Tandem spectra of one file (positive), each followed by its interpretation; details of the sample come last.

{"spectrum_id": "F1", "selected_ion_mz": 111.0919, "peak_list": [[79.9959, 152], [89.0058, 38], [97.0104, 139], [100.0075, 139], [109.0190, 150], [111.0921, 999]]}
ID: Tentative composition C6H11N2+. tR 587 s.

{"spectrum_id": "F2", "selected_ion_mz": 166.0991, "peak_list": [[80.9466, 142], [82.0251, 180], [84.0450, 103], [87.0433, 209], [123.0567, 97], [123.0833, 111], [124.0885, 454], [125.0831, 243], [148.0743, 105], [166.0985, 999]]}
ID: Precursor loses C2H2O to 124.0885. Low-mass fragments fit 87.0433 C4H7O2+, 84.0450 C4H6NO+. tR 591 s.

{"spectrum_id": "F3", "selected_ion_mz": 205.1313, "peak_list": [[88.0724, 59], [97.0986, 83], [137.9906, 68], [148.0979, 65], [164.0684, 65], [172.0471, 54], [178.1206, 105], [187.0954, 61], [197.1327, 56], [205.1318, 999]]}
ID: Precursor loses HCN to 178.1206. Low-mass fragments fit 148.0979 C6H14NO3+. tR 587 s.

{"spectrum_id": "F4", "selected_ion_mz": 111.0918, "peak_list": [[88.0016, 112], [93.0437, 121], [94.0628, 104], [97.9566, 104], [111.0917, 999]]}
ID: Composition C6H11N2+; not identified further. tR 582 s.

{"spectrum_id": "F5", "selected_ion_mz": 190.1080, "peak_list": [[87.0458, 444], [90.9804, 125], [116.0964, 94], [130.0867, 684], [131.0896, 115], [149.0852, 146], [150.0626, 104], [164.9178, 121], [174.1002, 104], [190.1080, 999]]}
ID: Composition C8H16NO4+; not identified further. tR 587 s.

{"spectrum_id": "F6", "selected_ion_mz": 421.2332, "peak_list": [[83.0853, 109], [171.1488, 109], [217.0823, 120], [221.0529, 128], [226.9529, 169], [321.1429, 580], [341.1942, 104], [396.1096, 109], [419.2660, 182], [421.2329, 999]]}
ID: [M+Na]+ of C18H39O7P; best candidate, uncertain: Tri(butoxyethyl)phosphate, CCCCOCCOP(=O)(OCCOCCCC)OCCOCCCC. tR 594 s.

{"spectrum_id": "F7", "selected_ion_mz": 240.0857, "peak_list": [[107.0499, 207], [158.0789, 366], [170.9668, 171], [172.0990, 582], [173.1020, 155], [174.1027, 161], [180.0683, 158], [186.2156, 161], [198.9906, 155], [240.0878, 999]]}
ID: Low-mass fragments fit 107.0499 C7H7O+. tR 582 s.

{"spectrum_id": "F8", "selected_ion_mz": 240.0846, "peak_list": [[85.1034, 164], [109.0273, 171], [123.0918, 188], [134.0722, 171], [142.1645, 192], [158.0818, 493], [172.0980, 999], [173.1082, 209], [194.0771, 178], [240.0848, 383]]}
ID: Tentative composition C9H15NNaO5+. This ion alone may not settle the call. tR 587 s.

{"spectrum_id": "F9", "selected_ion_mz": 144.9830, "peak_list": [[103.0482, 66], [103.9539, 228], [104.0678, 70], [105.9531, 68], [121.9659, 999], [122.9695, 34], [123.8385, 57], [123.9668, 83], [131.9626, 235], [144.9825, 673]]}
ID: Likely iron adduct ion: FeC3H7NO2+. This scan alone may not settle the call. Estimated probability 0.92. tR 584 s.

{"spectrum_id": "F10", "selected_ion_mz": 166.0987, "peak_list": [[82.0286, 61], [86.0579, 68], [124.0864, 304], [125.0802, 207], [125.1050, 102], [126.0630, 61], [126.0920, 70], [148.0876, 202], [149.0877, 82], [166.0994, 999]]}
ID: Precursor loses H2O to 148.0876. Low-mass fragments fit 124.0864 C6H10N3+, 82.0286 C4H4NO+. tR 588 s.

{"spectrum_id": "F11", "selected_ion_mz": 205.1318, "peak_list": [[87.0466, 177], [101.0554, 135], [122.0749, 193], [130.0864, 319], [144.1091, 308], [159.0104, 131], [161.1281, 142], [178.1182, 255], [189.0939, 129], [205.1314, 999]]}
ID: Tentative composition C10H18N2NaO+. This spectrum alone may not be enough to confirm it. Much of the strong signal is not assigned to this ion. tR 585 s.

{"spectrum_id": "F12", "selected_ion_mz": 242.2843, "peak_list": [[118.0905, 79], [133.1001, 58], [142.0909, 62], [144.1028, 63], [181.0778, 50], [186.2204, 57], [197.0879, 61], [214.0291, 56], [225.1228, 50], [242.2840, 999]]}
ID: Tentative composition C16H36N+. tR 599 s.

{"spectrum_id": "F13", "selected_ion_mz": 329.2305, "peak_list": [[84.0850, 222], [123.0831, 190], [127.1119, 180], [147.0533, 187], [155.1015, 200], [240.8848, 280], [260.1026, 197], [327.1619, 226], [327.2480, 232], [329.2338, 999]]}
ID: No annotation. tR 596 s.

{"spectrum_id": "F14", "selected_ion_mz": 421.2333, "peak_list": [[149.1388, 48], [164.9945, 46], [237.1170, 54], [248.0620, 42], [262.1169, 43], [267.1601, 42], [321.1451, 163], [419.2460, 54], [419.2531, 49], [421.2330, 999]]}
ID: Tentative composition C18H39NaO7P+. This scan alone may not settle the call. tR 589 s.

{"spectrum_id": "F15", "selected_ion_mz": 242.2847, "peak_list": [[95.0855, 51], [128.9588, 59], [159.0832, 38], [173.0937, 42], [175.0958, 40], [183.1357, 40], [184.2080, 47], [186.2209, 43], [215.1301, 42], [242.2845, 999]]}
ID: Tentative composition C16H36N+. tR 597 s.

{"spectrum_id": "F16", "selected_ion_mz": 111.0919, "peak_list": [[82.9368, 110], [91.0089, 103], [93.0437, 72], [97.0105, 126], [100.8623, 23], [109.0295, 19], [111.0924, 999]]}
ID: Tentative composition C6H11N2+. tR 588 s.

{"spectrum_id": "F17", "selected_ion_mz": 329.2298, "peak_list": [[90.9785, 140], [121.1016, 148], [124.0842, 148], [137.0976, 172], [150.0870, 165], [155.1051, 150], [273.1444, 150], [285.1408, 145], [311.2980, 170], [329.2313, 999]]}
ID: Low-mass fragments fit 121.1016 C9H13+. tR 587 s.

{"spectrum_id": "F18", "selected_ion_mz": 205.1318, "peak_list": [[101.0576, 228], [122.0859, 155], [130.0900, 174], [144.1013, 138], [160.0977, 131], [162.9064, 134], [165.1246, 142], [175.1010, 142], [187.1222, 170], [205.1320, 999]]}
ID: Low-mass fragments fit 160.0977 C7H14NO3+. tR 584 s.

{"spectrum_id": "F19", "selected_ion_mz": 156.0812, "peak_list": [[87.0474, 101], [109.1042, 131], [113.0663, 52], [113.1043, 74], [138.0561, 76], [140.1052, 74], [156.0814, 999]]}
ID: Tentative composition C11H10N+. This scan alone may not settle the call. tR 588 s.

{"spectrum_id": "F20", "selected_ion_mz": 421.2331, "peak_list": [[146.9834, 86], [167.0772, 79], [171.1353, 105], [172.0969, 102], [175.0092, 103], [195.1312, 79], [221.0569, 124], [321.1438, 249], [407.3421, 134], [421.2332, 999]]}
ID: [M+Na]+ of C18H39O7P; best candidate, uncertain: Tri(butoxyethyl)phosphate, CCCCOCCOP(=O)(OCCOCCCC)OCCOCCCC. tR 591 s.

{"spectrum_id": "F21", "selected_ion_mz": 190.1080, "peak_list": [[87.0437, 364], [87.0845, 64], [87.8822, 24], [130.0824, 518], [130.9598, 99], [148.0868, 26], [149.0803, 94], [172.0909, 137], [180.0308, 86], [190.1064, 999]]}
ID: Composition C8H16NO4+; not identified further. tR 583 s.

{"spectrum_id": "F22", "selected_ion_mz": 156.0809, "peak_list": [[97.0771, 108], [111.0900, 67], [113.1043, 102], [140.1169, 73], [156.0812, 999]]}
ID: Tentative composition C11H10N+. This scan alone may not settle the call. tR 592 s.

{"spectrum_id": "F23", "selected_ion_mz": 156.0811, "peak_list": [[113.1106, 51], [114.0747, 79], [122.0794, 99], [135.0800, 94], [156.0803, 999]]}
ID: Tentative composition C11H10N+. This scan alone may not settle the call. tR 595 s.

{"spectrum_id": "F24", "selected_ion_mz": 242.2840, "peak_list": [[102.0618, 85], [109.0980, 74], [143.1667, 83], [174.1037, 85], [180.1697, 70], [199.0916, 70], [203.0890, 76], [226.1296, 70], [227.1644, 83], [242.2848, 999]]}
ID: Tentative composition C16H36N+. tR 592 s.

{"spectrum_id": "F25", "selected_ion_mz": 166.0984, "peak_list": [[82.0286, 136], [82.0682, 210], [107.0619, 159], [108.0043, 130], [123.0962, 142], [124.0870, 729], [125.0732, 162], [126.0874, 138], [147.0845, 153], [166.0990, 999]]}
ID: Composition C8H12N3O+; not identified further. This scan alone may not settle the call. tR 587 s.

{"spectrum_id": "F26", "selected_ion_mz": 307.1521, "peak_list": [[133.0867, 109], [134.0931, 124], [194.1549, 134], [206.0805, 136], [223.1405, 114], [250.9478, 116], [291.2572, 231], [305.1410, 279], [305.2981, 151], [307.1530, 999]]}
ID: Tentative composition C15H24NaO5+. This scan alone may not settle the call. tR 591 s.

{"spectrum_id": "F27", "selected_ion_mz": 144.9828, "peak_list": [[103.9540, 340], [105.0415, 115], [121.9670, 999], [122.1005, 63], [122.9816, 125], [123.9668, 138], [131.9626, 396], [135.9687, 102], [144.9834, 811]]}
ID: Likely inorganic or metal-containing ion. Estimated probability 0.80. tR 585 s.

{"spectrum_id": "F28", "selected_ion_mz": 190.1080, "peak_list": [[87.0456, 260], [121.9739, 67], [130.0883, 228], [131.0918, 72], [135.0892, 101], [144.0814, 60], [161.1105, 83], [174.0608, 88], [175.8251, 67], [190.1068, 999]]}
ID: Tentative composition C8H16NO4+. tR 585 s.

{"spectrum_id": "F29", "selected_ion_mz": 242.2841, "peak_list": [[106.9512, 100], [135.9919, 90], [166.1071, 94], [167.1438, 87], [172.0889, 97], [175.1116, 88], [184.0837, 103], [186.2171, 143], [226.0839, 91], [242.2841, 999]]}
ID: Tentative composition C16H36N+. tR 595 s.

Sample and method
Listed for the study as a whole: Homo sapiens, environmental samples
Mass spectrometer: maXis
Preparation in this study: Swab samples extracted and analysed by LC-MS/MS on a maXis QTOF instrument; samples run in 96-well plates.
Material: house floor surface
Data set: Amazon skin and environmental samples
Tags: Amazon, skin, environment
Accession: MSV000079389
